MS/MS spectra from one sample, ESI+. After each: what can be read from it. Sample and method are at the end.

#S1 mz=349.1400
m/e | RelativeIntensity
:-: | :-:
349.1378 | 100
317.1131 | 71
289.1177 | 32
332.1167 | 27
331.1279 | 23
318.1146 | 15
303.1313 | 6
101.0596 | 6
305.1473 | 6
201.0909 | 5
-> Best ion formula, uncertain: C17H21N2O6+. Retention time: 152 s.
Fragment ions: 101.0596: C5H9O2+; 201.0909: C13H13O2+ loss of C4H8N2O4; 289.1177: C15H17N2O4+ loss of C2H4O2; 317.1131: C16H17N2O5+ loss of CH4O; 331.1279: C17H19N2O5+ loss of H2O; 349.1378: C17H21N2O6+ (precursor)

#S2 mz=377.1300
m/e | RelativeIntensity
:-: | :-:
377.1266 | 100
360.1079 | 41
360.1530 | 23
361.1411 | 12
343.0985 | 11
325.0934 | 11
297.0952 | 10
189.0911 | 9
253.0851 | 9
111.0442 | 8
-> Formula: undetermined. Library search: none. Retention time: 146 s.

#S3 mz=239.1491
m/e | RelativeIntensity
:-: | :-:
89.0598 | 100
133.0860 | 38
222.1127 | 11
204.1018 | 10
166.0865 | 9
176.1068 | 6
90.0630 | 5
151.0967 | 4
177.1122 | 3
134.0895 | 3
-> [M+H]+ of C10H22O6, probably pentaethylene glycol, OCCOCCOCCOCCOCCO. Likely class: Organooxygen compounds. Retention time: 145 s.
Ranked candidates for C10H22O6 [M+H]+: pentaethylene glycol, OCCOCCOCCOCCOCCO 0.83; none of these 0.17
Fragment ions: 89.0598: C4H9O2+ (*CCOCCO); 133.0860: C6H13O3+ (*CCOCCOCCO)

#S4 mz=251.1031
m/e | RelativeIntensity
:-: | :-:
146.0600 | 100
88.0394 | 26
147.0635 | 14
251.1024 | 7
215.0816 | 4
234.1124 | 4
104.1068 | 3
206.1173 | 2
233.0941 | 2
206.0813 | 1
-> C12H15N2O4+; most likely C12H14N2O4 as [M+H]+. No structure assigned. Retention time: 148 s.
Ranked candidates for C12H14N2O4 [M+H]+: COC(=O)C(N)CC1(O)C(=O)Nc2ccccc21 (in silico) 0.10; none of these 0.90
Fragment ions: 88.0394: C3H6NO2+ loss of C9H9NO2; 146.0600: C9H8NO+ loss of C3H7NO3; 251.1024: C12H15N2O4+ (precursor)

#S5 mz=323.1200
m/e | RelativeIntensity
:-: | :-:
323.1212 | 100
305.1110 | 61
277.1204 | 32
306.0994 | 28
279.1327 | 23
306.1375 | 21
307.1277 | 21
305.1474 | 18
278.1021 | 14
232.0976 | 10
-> Neutral losses: H2O to 305.1110. Formula: undetermined. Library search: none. Retention time: 137 s.

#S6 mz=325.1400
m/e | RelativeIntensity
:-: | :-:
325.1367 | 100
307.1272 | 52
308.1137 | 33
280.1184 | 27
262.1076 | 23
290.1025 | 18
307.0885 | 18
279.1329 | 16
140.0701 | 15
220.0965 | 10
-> Neutral losses: NH3 to 308.1137, H2O + NH3 to 290.1025, CH3NO to 280.1184. Formula candidates: C15H21N2O6+ (75% of fragment height). If right, neutral C15H20N2O6, [M+H]+. Under C15H21N2O6+: assigned ions: 308.1137 C15H18NO6+, 307.1272 C15H19N2O5+, 290.1025 C15H16NO5+, 280.1184 C14H18NO5+, 279.1329 C14H19N2O4+, 262.1076 C14H16NO4+, 220.0965 C12H14NO3+, 140.0701 C7H10NO2+. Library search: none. Retention time: 122 s.

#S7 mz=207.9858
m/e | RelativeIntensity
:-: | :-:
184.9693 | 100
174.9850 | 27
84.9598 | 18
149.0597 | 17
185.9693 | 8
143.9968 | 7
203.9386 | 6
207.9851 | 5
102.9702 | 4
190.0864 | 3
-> Reads as inorganic or metal-containing ion. Retention time: 141 s.

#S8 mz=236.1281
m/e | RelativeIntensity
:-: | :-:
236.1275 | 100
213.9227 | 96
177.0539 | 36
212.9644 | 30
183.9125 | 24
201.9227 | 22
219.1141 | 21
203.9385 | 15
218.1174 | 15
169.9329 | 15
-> Best ion formula, uncertain: C13H18NO3+. The call may need more than this one scan. Retention time: 139 s.

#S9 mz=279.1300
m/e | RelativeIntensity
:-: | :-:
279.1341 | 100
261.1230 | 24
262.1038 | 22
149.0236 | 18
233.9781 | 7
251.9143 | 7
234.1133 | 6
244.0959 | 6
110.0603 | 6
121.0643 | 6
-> Neutral losses: NH3 to 262.1038. Formula candidates: C12H20N2NaO4+ (57% of fragment height). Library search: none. Retention time: 136 s.

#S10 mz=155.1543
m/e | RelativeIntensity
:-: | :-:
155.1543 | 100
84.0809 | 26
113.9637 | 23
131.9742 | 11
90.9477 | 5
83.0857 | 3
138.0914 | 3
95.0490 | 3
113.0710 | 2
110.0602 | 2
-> C9H19N2+; most likely C9H18N2 as [M+H]+. No structure assigned. Retention time: 140 s.

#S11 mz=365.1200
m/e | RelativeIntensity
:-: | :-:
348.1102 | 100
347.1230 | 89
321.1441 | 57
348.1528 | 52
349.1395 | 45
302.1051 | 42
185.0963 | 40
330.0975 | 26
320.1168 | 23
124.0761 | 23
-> Formula: undetermined. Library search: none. Retention time: 150 s.

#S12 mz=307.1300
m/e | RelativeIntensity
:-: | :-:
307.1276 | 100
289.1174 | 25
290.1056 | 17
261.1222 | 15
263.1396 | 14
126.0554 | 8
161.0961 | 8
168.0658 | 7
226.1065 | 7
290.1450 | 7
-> Best ion formula, uncertain: C15H19N2O5+. A better scan would help confirm this. Retention time: 132 s.
Fragment ions: 126.0554: C6H8NO2+ loss of C9H11NO3; 161.0961: C11H13O+ loss of C4H6N2O4; 168.0658: C8H10NO3+ loss of C7H9NO2; 226.1065: C11H16NO4+ loss of C4H3NO; 261.1222: C14H17N2O3+ loss of CH2O2; 263.1396: C14H19N2O3+ loss of CO2; 289.1174: C15H17N2O4+ loss of H2O; 307.1276: C15H19N2O5+ (precursor)

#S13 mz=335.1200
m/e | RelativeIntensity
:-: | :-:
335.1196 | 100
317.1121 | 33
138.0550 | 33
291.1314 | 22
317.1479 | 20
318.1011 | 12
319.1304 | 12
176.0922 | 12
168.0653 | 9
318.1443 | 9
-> Best ion formula, uncertain: C17H17F2N2O3+. Retention time: 129 s.
Fragment ions: 168.0653: C8H10NO3+ loss of C9H7F2N; 291.1314: C16H17F2N2O+ loss of CO2; 335.1196: C17H17F2N2O3+ (precursor)

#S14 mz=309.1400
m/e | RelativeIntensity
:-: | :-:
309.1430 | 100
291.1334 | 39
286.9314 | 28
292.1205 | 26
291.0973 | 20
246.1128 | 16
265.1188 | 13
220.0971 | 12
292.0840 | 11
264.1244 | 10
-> Likely calcium adduct ion: CaC12H29O4S+. Retention time: 152 s.

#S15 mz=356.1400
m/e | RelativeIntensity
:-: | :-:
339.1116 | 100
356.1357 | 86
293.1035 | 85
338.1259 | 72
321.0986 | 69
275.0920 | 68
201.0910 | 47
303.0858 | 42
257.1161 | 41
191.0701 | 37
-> Formula: undetermined. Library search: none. Retention time: 154 s.

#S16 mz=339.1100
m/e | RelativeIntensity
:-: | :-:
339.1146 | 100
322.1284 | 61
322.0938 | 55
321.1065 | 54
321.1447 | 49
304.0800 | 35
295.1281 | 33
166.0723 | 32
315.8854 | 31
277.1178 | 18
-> Formula: undetermined. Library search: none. Retention time: 128 s.

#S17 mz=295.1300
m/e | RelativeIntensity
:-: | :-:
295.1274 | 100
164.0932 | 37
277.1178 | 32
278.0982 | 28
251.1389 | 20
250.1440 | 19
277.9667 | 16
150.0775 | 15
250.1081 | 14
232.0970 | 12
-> Likely calcium adduct ion: CaC11H24N2O3Na+. Retention time: 133 s.

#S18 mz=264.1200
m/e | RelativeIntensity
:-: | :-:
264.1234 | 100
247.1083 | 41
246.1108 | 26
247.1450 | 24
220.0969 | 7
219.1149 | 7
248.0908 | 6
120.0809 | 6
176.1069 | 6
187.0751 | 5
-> Neutral losses: H2O to 246.1108. Small ions: 120.0809 C8H10N+. Formula: undetermined. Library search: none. Retention time: 126 s.

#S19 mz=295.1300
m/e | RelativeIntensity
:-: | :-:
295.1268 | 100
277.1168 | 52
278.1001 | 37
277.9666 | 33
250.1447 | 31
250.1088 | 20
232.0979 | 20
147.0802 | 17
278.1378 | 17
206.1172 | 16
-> Likely calcium adduct ion: CaC11H24N2O3Na+. Retention time: 155 s.

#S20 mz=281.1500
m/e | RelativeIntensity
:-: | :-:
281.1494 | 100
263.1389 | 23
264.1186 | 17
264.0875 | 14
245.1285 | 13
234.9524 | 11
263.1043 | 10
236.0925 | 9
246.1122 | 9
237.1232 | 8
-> C14H21N2O4+; most likely C14H20N2O4 as [M+H]+. No structure assigned. A better scan would help confirm this. Retention time: 155 s.
Fragment ions: 236.0925: C12H14NO4+ loss of C2H7N; 237.1232: C12H17N2O3+ loss of C2H4O; 245.1285: C14H17N2O2+ loss of 2 H2O; 246.1122: C14H16NO3+ loss of H2O + NH3; 263.1389: C14H19N2O3+ loss of H2O; 281.1494: C14H21N2O4+ (precursor)

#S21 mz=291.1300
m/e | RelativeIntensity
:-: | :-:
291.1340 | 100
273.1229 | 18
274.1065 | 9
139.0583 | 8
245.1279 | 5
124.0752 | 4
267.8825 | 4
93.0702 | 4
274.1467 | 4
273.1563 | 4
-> Small ions: 93.0702 C7H9+. Formula: undetermined. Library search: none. Retention time: 153 s.

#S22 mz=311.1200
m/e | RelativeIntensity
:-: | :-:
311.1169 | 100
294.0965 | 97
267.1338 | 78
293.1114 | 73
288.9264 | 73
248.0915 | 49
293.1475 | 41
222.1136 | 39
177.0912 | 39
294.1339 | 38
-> Neutral losses: H2O to 293.1114. Formula: undetermined. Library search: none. Retention time: 138 s.

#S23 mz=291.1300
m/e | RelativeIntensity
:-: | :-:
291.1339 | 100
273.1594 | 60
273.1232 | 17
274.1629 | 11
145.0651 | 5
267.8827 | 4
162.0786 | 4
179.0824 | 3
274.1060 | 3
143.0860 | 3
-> Formula: undetermined. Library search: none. Retention time: 119 s.

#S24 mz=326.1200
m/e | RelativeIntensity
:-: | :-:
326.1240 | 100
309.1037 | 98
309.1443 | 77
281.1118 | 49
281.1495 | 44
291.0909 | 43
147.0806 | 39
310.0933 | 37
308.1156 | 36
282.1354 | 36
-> Formula: undetermined. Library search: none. Retention time: 135 s.

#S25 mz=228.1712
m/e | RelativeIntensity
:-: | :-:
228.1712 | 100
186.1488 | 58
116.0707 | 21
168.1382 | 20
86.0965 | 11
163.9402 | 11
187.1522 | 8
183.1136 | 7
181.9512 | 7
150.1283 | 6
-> Best ion formula, uncertain: C11H22N3O2+. Retention time: 146 s.
Fragment ions: 86.0965: C5H12N+ loss of C6H10N2O2; 116.0707: C5H10NO2+ loss of C6H12N2; 150.1283: C10H16N+ loss of CH6N2O2; 168.1382: C10H18NO+ loss of CH4N2O; 183.1136: C9H15N2O2+ loss of C2H7N; 186.1488: C10H20NO2+ loss of CH2N2; 228.1712: C11H22N3O2+ (precursor)

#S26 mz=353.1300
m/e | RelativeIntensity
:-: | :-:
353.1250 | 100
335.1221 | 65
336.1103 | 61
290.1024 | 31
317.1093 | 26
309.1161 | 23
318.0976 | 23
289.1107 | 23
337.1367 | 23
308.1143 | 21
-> Neutral losses: 2 H2O to 317.1093. Formula: undetermined. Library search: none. Retention time: 145 s.

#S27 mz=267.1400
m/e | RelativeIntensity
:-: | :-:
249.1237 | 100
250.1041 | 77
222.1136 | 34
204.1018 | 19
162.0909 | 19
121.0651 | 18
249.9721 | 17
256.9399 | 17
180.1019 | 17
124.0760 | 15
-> Formula: undetermined. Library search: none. Retention time: 136 s.

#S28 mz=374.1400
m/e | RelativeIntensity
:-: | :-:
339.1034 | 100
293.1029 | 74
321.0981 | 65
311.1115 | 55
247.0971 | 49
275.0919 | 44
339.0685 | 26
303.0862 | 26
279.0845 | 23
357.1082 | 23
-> Likely calcium adduct ion: CaC16H29NO4Cl+. A better scan would help confirm this. Retention time: 152 s.

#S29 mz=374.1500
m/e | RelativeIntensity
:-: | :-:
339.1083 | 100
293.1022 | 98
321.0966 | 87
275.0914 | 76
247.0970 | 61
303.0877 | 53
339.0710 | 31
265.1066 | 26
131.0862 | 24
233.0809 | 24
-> Small ions: 131.0862 C10H11+. Formula: undetermined. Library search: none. Retention time: 136 s.

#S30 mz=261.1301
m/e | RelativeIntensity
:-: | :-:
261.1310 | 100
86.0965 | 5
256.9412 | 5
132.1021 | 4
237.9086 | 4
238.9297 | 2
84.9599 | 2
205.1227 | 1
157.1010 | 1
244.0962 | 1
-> Small ions: 157.1010 C12H13+. Formula: undetermined. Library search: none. Retention time: 141 s.

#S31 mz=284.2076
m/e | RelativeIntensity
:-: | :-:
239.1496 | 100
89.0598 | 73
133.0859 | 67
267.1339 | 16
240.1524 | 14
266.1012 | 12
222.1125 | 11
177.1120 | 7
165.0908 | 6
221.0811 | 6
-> C12H30NO6+; most likely C12H26O6 as [M+NH4]+. No structure assigned. Likely class: Organooxygen compounds. Retention time: 143 s.
Ranked candidates for C12H26O6 [M+NH4]+: 3,6,9,12,15-Pentaoxaheptadecan-1-ol, CCOCCOCCOCCOCCOCCO 0.41; none of these 0.59
Fragment ions: 89.0598: C4H9O2+ loss of C8H21NO4; 133.0859: C6H13O3+ loss of C6H17NO3; 239.1496: C10H23O6+ loss of C2H7N

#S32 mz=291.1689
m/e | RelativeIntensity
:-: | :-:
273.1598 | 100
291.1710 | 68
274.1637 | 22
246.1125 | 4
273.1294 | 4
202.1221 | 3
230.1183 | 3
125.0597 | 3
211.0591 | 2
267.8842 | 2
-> Tentatively Procaterol, CCC(NC(C)C)C(O)c1ccc(O)c2nc(O)ccc12 or a related isomer (C16H22N2O3, [M+H]+). Retention time: 122 s.
Ranked candidates for C16H22N2O3 [M+H]+: Procaterol, CCC(NC(C)C)C(O)c1ccc(O)c2nc(O)ccc12 0.37; CC1CC23NC4CCN2C(=O)CCC32C(CC(=O)C42)C1O (in silico) 0.03; none of these 0.60
Fragment ions: 273.1598: C16H21N2O2+ loss of H2O; 291.1710: C16H23N2O3+ (precursor)

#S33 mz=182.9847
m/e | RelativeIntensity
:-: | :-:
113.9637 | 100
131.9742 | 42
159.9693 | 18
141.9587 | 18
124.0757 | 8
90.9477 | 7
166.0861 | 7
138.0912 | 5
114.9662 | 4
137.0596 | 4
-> Reads as inorganic or metal-containing ion. A better scan would help confirm this. Retention time: 133 s.

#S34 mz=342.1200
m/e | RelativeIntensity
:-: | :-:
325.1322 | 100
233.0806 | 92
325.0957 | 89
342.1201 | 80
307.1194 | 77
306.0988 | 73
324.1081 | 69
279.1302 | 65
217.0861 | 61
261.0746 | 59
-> Best ion formula, uncertain: C15H20NO8+. The call may need more than this one scan. Retention time: 141 s.
Fragment ions: 217.0861: C13H13O3+ loss of C2H7NO5; 233.0806: C13H13O4+ loss of C2H7NO4; 261.0746: C14H13O5+ loss of CH7NO3; 306.0988: C15H16NO6+ loss of 2 H2O; 324.1081: C15H18NO7+ loss of H2O; 342.1201: C15H20NO8+ (precursor)

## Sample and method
Source given for the study: environmental samples
MS platform: Q Exactive
Preparation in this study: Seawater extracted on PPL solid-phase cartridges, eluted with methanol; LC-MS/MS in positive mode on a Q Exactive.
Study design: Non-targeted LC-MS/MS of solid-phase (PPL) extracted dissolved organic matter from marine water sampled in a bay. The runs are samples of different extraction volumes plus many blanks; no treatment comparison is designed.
This injection: method: positive mode; extract: PPL solid-phase extraction; material: seawater dissolved organic matter
Study: Marine DOM Hawaii K-Bay Survey
